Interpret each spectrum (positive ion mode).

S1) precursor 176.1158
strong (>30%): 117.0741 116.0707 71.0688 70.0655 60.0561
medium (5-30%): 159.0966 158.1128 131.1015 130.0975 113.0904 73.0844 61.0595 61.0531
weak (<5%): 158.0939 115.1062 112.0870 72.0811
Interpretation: By mass alone: 130.0975 C5H12N3O+, 116.0707 C5H10NO2+, 70.0655 C4H8N+. Formula: undetermined. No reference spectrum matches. Elutes at 20 s.

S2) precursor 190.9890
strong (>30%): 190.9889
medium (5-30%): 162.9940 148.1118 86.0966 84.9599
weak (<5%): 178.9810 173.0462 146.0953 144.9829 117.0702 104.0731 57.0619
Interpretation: Mass differences fit CO to 162.9940, CH2O2 to 144.9829. Formula: undetermined. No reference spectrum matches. Elutes at 42 s.

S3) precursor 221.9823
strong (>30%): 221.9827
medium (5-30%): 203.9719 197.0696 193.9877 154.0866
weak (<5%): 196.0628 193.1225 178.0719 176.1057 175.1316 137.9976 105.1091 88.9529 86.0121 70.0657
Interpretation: Mass differences fit H2O to 203.9719, CO to 193.9877. Formula: undetermined. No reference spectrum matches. Elutes at 46 s.

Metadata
Source given for the study: environmental samples
Mass spectrometer: Q Exactive
Method: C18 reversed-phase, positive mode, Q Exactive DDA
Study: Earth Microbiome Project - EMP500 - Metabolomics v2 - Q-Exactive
